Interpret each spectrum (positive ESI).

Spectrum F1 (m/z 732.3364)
727.4114  8
355.1252  8 C14H19N4O7+
244.0927  17 C9H14N3O5+
243.1344  27
226.0825  11 C9H12N3O4+
224.9869  7 C5H5O10+
215.1395  45 C10H19N2O3+
199.0701  8
102.0551  55 C4H8NO2+
86.0966  100 C5H12N+
84.0806  8 C5H10N+
84.0445  28 C4H6NO+
72.0809  10 C4H10N+
70.0654  9 C4H8N+
Result: Tentative composition C30H50N7O14+. Confidence 0.67. It comes off at 2.0 min.

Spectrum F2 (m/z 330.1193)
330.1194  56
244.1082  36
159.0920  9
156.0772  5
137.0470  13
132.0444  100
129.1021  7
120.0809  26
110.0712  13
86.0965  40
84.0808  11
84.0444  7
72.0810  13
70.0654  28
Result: Formula candidates: C15H16N5O4+ (score 0.88, explains 96%). The first would be C15H15N5O4 as [M+H]+. Under C15H16N5O4+: peaks explained: 244.1082 C13H14N3O2+, 159.0920 C10H11N2+, 156.0772 C6H10N3O2+, 132.0444 C8H6NO+, 120.0809 C8H10N+, 110.0712 C5H8N3+, 84.0808 C5H10N+, 84.0444 C4H6NO+, 72.0810 C4H10N+, 70.0654 C4H8N+. It comes off at 2.0 min.

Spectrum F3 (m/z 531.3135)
242.1493  14 C11H20N3O3+
187.1441  10 C9H19N2O2+
173.0924  13 C7H13N2O3+
173.0559  11 C6H9N2O4+
147.0764  10 C5H11N2O3+
131.1178  11 C6H15N2O+
129.1022  13
110.0710  12 C5H8N3+
101.0711  26 C4H9N2O+
86.0965  100 C5H12N+
84.0808  16 C5H10N+
84.0445  17 C4H6NO+
72.0810  31 C4H10N+
70.0655  43 C4H8N+
Result: Tentative composition C23H43N6O8+. Confidence 0.65. It comes off at 2.0 min.

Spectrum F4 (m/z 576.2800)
229.1185  21 C10H17N2O4+
217.0822  16 C8H13N2O5+
204.0980  18 C7H14N3O4+
185.1286  24 C9H17N2O2+
157.1338  54 C8H17N2O+
129.1023  20
104.0528  63 C4H10NS+
87.0555  17 C3H7N2O+
86.0965  100 C5H12N+
84.0808  19 C5H10N+
84.0445  17 C4H6NO+
72.0811  45 C4H10N+
70.0655  45 C4H8N+
56.0499  16 C3H6N+
Result: Tentative composition C23H42N7O8S+. Confidence 0.69. It comes off at 2.0 min.

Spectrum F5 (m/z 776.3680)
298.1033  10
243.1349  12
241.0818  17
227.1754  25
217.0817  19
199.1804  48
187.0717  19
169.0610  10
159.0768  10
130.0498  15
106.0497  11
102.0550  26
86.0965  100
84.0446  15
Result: By mass alone: 169.0610 C7H9N2O3+, 159.0768 C6H11N2O3+, 130.0498 C5H8NO3+, 106.0497 C3H8NO3+, 102.0550 C4H8NO2+, 86.0965 C5H12N+, 84.0446 C4H6NO+. Commonly read as 86.0965 (leucine or isoleucine immonium), 84.0446 (glutamate or glutamine fragment), though other structures fit. It comes off at 2.0 min.

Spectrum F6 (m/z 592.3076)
592.3065  100 precursor
493.2384  61 C20H34N6NaO7+ (C5H9NO lost)
396.1854  23
350.1801  30
325.1486  16 C12H22N4NaO5+
279.1425  13
143.0814  8 C6H11N2O2+
129.1024  7
101.0708  4 C4H9N2O+
86.0966  17 C5H12N+
84.0809  4 C5H10N+
84.0444  8 C4H6NO+
72.0810  12 C4H10N+
70.0654  14 C4H8N+
Result: Tentative composition C25H43N7NaO8+. Confidence 0.59. It comes off at 2.0 min.

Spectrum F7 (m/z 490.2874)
272.1603  62 C12H22N3O4+
229.1187  16 C10H17N2O4+
201.1235  91 C9H17N2O3+
173.1286  82 C8H17N2O2+
171.1126  17 C8H15N2O2+
143.1180  31 C7H15N2O+
121.0843  25
120.0808  100 C8H10N+
102.0551  17 C4H8NO2+
86.0965  88 C5H12N+
84.0808  16 C5H10N+
84.0445  14 C4H6NO+
72.0810  90 C4H10N+
70.0655  45 C4H8N+
Result: Tentative composition C21H40N5O8+. Another ion of the same compound would help confirm this. Confidence 0.74. It comes off at 2.0 min.

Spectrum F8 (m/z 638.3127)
638.3153  20 precursor
570.2029  5
276.1350  12
242.2136  5
228.0976  5
216.0994  8
165.1024  32 C9H13N2O+
120.0808  100 C8H10N+
118.0856  5 C5H12NO2+
110.0714  56 C5H8N3+
86.0966  22 C5H12N+
84.0807  9 C5H10N+
72.0811  11 C4H10N+
70.0654  19 C4H8N+
Result: Tentative composition C26H45N7NaO10+. Another ion of the same compound would help confirm this. Confidence 0.65. It comes off at 2.0 min.

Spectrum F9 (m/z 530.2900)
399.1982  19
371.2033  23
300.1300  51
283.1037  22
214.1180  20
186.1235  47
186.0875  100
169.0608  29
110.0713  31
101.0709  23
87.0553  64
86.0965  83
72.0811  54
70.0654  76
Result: By mass alone: 169.0608 C7H9N2O3+, 110.0713 C5H8N3+, 101.0709 C4H9N2O+, 87.0553 C3H7N2O+, 86.0965 C5H12N+, 72.0811 C4H10N+, 70.0654 C4H8N+. Commonly read as 110.0713 (histidine immonium), 86.0965 (leucine or isoleucine immonium), 70.0654 (proline immonium), though other structures fit. It comes off at 2.0 min.

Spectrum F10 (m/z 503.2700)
259.0925  31 C10H15N2O6+
241.0819  14 C10H13N2O5+
227.1754  15 C12H23N2O2+
199.1805  31 C11H23N2O+
130.0501  9 C5H8NO3+
129.1021  14
120.0806  10 C8H10N+
101.0710  9 C4H9N2O+
87.0554  9 C3H7N2O+
86.0965  100 C5H12N+
84.0810  15 C5H10N+
84.0445  19 C4H6NO+
72.0811  20 C4H10N+
70.0654  21 C4H8N+
Result: Tentative composition C22H39N4O9+. Confidence 0.62. It comes off at 2.0 min.
Possible structures for C22H38N4O9 [M+H]+ (probability): CC(C)CC(N)C(=O)NC(CC(C)C)C(=O)NC(CCC(=O)O)C(=O)NC(CCC(=O)O)C(=O)O (in silico) (14%); other (86%)

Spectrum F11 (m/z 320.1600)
263.1392  11 C14H19N2O3+ (C2H3NO lost)
155.0816  43 C7H11N2O2+ (C9H11NO2 lost)
150.0586  8
143.1179  18 C7H15N2O+ (C9H7NO3 lost)
129.1022  4
127.0866  74 C6H11N2O+ (C10H11NO3 lost)
120.0809  12 C8H10N+
110.0714  18 C5H8N3+
86.0965  62 C5H12N+
84.0810  13 C5H10N+
84.0444  10 C4H6NO+
72.0811  16 C4H10N+
70.0654  100 C4H8N+
60.0448  4
Result: Tentative composition C16H22N3O4+. Confidence 0.72. It comes off at 2.0 min.
Possible structures for C16H21N3O4 [M+H]+ (probability): Pro-Gly-Phe, O=C(CNC(=O)C1CCCN1)NC(Cc1ccccc1)C(=O)O (13%); Phe-Pro-Gly, NC(Cc1ccccc1)C(=O)N1CCCC1C(=O)NCC(=O)O (8%); Gly-Pro-Phe, NCC(=O)N1CCCC1C(=O)NC(Cc1ccccc1)C(=O)O (6%); other (73%)

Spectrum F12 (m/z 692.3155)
692.3166  100 precursor
593.2491  43
462.2093  37
416.2017  36
363.1402  49
317.1343  24
271.0805  23
251.1507  13 C12H19N4O2+
110.0713  30 C5H8N3+
104.0530  10 C4H10NS+
86.0965  34 C5H12N+
84.0445  10 C4H6NO+
72.0811  10 C4H10N+
70.0654  48 C4H8N+
Result: Tentative composition C28H47N9NaO8S+. Confidence 0.62. It comes off at 2.1 min.

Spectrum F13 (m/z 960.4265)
316.1143  13
301.1156  9
245.0776  29
214.1185  57 C9H16N3O3+
187.0711  30 C7H11N2O4+
186.0874  53 C7H12N3O3+
183.1127  14 C9H15N2O2+
169.0973  15 C8H13N2O2+
159.0763  9 C6H11N2O3+
158.0922  11 C6H12N3O2+
141.0657  11 C6H9N2O2+
115.0500  13 C4H7N2O2+
102.0551  40 C4H8NO2+
72.0812  100 C4H10N+
Result: Ion C38H62N11O18+, likely [M+H]+ of C38H61N11O18; structure open. Confidence 0.78. It comes off at 2.1 min.

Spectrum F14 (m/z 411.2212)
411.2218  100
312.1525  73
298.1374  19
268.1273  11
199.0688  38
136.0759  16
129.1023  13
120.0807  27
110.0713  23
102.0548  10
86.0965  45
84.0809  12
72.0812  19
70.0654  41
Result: By mass alone: 136.0759 C8H10NO+, 120.0807 C8H10N+, 110.0713 C5H8N3+, 102.0548 C4H8NO2+, 86.0965 C5H12N+, 84.0809 C5H10N+, 72.0812 C4H10N+, 70.0654 C4H8N+. Commonly read as 136.0759 (tyrosine immonium), 120.0807 (phenylalanine immonium), 110.0713 (histidine immonium), though other structures fit. It comes off at 2.1 min.

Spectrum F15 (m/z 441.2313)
441.2322  100 precursor
412.3026  12
328.1478  67 C12H23N3NaO6+ (C6H11NO lost)
298.1375  7 C11H21N3NaO5+ (C7H13NO2 lost)
284.1198  8
229.0796  39 C7H14N2NaO5+
217.1180  6 C9H17N2O4+
211.0690  8 C7H12N2NaO4+
129.1023  9
110.0714  9 C5H8N3+
86.0966  16 C5H12N+
84.0808  7 C5H10N+
72.0811  6 C4H10N+
70.0655  19 C4H8N+
Result: Tentative composition C18H34N4NaO7+. Confidence 0.51. It comes off at 2.1 min.

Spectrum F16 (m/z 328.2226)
328.2228  10 precursor
299.2177  3
230.1582  4
229.1547  86 C11H21N2O3+ (C5H9NO lost)
215.1392  21 C10H19N2O3+ (C6H11NO lost)
211.1443  3
197.1285  11 C10H17N2O2+ (C6H13NO2 lost)
183.1492  7 C10H19N2O+ (C6H11NO3 lost)
169.1335  13 C9H17N2O+ (C7H13NO3 lost)
120.0809  3
110.0712  3
86.0965  13 C5H12N+
72.0810  20 C4H10N+
70.0654  100 C4H8N+
Result: Tentatively Diprotin B, CC(C)CC(NC(=O)C1CCCN1C(=O)C(N)C(C)C)C(=O)O or a related isomer (C16H29N3O4, [M+H]+). Confidence 0.52. It comes off at 2.1 min.
Possible structures for C16H29N3O4 [M+H]+ (probability): Diprotin B, CC(C)CC(NC(=O)C1CCCN1C(=O)C(N)C(C)C)C(=O)O (30%); CCC(C)C(NC(=O)C1CCCN1C(=O)C(N)C(C)C)C(=O)O (11%); other (59%)

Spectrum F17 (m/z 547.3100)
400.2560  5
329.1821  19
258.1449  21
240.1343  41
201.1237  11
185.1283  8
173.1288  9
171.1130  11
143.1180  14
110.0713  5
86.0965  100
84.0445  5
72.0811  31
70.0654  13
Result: By mass alone: 173.1288 C8H17N2O2+, 171.1130 C8H15N2O2+, 143.1180 C7H15N2O+, 110.0713 C5H8N3+, 86.0965 C5H12N+, 72.0811 C4H10N+, 70.0654 C4H8N+. Commonly read as 86.0965 (leucine or isoleucine immonium), though other structures fit. It comes off at 2.1 min.

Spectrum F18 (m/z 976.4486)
532.2249  33
346.1254  32
343.2090  16
255.1459  12 C11H19N4O3+
231.0981  10
227.1031  28
217.0825  15
203.1033  13
199.1085  39 C9H15N2O3+
175.1194  28 C6H15N4O2+
140.0818  8 C6H10N3O+
120.0810  82 C8H10N+
74.0603  9 C3H8NO+
70.0655  100 C4H8N+
Result: Tentatively CC(N)C(=O)NCC(=O)NC(Cc1ccccc1)C(=O)NC(C)C(=O)NCC(=O)NC(CC(=O)O)C(=O)NC(CC(=O)O)C(=O)NC(C)C(=O)N1CCCC1C(=O)NC(CCCN=C(N)N)C(=O)O or a related isomer (C41H61N13O15, [M+H]+). A better scan would help confirm this. Confidence 0.50. It comes off at 2.1 min.
Possible structures for C41H61N13O15 [M+H]+ (probability): CC(N)C(=O)NCC(=O)NC(Cc1ccccc1)C(=O)NC(C)C(=O)NCC(=O)NC(CC(=O)O)C(=O)NC(CC(=O)O)C(=O)NC(C)C(=O)N1CCCC1C(=O)NC(CCCN=C(N)N)C(=O)O (21%); other (79%)

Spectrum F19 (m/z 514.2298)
514.2301  100 precursor
383.1903  33 C15H28N4NaO6+ (C5H9NOS lost)
339.1635  19
270.1061  52
252.0952  22 C9H15N3NaO4+
226.0797  40 C7H13N3NaO4+
187.1081  16 C8H15N2O3+
179.0426  17 C6H8N2NaO3+
171.1490  17 C9H19N2O+
110.0713  21 C5H8N3+
86.0965  37 C5H12N+
84.0808  17 C5H10N+
72.0810  56 C4H10N+
70.0654  57 C4H8N+
Result: Tentative composition C20H37N5NaO7S+. Another ion of the same compound would help confirm this. Confidence 0.70. It comes off at 2.1 min.

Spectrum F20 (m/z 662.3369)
229.1177  52 C10H17N2O4+
214.1185  56 C9H16N3O3+
203.1029  24 C8H15N2O4+
186.1239  100 C8H16N3O2+
185.0920  56 C8H13N2O3+
183.1125  27 C9H15N2O2+
169.0974  19 C8H13N2O2+
110.0712  40 C5H8N3+
102.0550  18 C4H8NO2+
86.0963  26 C5H12N+
84.0447  18 C4H6NO+
74.0602  49 C3H8NO+
72.0811  52 C4H10N+
70.0654  26 C4H8N+
Result: Ion C27H48N7O12+, likely [M+H]+ of C27H47N7O12; structure open. Confidence 0.89. It comes off at 2.1 min.
Possible structures for C27H47N7O12 [M+H]+ (probability): CC(C)C(NC(=O)C(CCC(=O)O)NC(=O)C(NC(=O)C(NC(=O)C(NC(=O)C(N)CC(N)=O)C(C)C)C(C)O)C(C)O)C(=O)O (in silico) (20%); other (80%)

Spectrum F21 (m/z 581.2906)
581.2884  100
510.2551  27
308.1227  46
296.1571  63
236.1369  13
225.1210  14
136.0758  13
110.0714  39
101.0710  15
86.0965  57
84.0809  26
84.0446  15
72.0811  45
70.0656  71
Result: Formula candidates: C24H42N6NaO9+ (score 0.09, explains 100%). By mass alone: 136.0758 C8H10NO+, 110.0714 C5H8N3+, 101.0710 C4H9N2O+, 86.0965 C5H12N+, 84.0809 C5H10N+, 84.0446 C4H6NO+, 72.0811 C4H10N+, 70.0656 C4H8N+. Commonly read as 136.0758 (tyrosine immonium), 110.0714 (histidine immonium), 86.0965 (leucine or isoleucine immonium), though other structures fit. It comes off at 2.1 min.

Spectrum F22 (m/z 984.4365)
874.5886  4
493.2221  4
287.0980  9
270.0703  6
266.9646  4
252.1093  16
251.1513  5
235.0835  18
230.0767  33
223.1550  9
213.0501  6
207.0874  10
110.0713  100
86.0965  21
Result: By mass alone: 110.0713 C5H8N3+, 86.0965 C5H12N+. Commonly read as 110.0713 (histidine immonium), 86.0965 (leucine or isoleucine immonium), though other structures fit. It comes off at 2.1 min.

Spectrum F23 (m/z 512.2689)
512.2693  100 precursor
468.2423  17 C19H35N5NaO7+ (C2H4O lost)
413.2009  36 C16H30N4NaO7+ (C5H9NO lost)
369.1749  34 C14H26N4NaO6+ (C7H13NO2 lost)
325.1483  7 C12H22N4NaO5+ (C9H17NO3 lost)
300.1168  24 C10H19N3NaO6+
256.0905  43 C8H15N3NaO5+
212.0642  10 C6H11N3NaO4+
110.0713  14 C5H8N3+
86.0965  19 C5H12N+
84.0809  8 C5H10N+
84.0445  7 C4H6NO+
72.0811  6 C4H10N+
70.0655  18 C4H8N+
Result: Tentative composition C21H39N5NaO8+. Confidence 0.69. It comes off at 2.1 min.

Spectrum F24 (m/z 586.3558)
426.2713  9 C20H36N5O5+ (C6H12N2O3 lost)
398.2786  7
327.2026  31
299.2081  12 C14H27N4O3+
299.1714  12
228.1344  41 C10H18N3O3+
199.1441  25 C10H19N2O2+
183.1130  9 C9H15N2O2+
171.1492  38 C9H19N2O+
171.1129  10 C8H15N2O2+
161.0922  16 C6H13N2O3+
129.1022  13
72.0811  100 C4H10N+
70.0654  7 C4H8N+
Result: Ion C26H48N7O8+, likely [M+H]+ of C26H47N7O8; structure open. Confidence 0.71. It comes off at 2.1 min.

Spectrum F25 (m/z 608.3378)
608.3384  100 precursor
537.3006  36 C23H42N6NaO7+ (C3H5NO lost)
491.2959  9
466.2636  24
420.2589  21
367.1950  24
339.1635  4
321.1889  6
268.1264  4
136.0754  5 C8H10NO+
110.0710  6 C5H8N3+
104.0530  6
86.0965  9 C5H12N+
70.0655  10 C4H8N+
Result: Ion C26H47N7NaO8+, likely [M+Na]+ of C26H47N7O8; structure open. Confidence 0.71. It comes off at 2.1 min.

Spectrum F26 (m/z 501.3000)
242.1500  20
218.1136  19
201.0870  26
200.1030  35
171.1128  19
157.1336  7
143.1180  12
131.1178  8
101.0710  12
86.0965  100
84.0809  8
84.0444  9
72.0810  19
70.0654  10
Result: By mass alone: 171.1128 C8H15N2O2+, 157.1336 C8H17N2O+, 143.1180 C7H15N2O+, 131.1178 C6H15N2O+, 101.0710 C4H9N2O+, 86.0965 C5H12N+, 84.0809 C5H10N+, 84.0444 C4H6NO+, 72.0810 C4H10N+, 70.0654 C4H8N+. Commonly read as 86.0965 (leucine or isoleucine immonium), though other structures fit. It comes off at 2.1 min.

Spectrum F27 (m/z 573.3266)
229.1548  39 C11H21N2O3+
213.1595  15 C11H21N2O2+
185.1650  35 C10H21N2O+
155.0814  15 C7H11N2O2+
129.1024  14
127.0866  14 C6H11N2O+
118.0862  15 C5H12NO2+
102.0550  14 C4H8NO2+
101.0709  27 C4H9N2O+
86.0965  100 C5H12N+
84.0809  19 C5H10N+
84.0445  23 C4H6NO+
72.0811  53 C4H10N+
70.0655  84 C4H8N+
Result: Tentative composition C25H45N6O9+. A better scan would help confirm this. Confidence 0.63. It comes off at 2.2 min.

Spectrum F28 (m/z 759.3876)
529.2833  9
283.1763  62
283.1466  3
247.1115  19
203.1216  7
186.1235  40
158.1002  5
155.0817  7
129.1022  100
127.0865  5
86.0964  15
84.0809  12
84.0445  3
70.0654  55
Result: By mass alone: 155.0817 C7H11N2O2+, 127.0865 C6H11N2O+, 86.0964 C5H12N+, 84.0809 C5H10N+, 70.0654 C4H8N+. Commonly read as 70.0654 (proline immonium), though other structures fit. It comes off at 2.2 min.

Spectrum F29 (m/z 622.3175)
622.3188  100 precursor
523.2491  59 C23H35N6O8+ (C5H9NO lost)
436.2174  24
282.1059  14
203.1030  25 C8H15N2O4+
129.1024  16
120.0811  15 C8H10N+
110.0714  32 C5H8N3+
104.0530  8
86.0965  49 C5H12N+
84.0810  14 C5H10N+
84.0446  17 C4H6NO+
72.0811  16 C4H10N+
70.0655  73 C4H8N+
Result: Tentative composition C28H44N7O9+. Another ion of the same compound would help confirm this. Confidence 0.55. It comes off at 2.2 min.

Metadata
Source: Mus musculus
Instrument: Q Exactive
Study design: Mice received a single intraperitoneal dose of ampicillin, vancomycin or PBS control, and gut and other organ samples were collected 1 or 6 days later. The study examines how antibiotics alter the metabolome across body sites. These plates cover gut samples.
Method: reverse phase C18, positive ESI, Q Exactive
Extract: methanol-water (1:1)
Data set: ABX 3D Mouse Plates 1-16
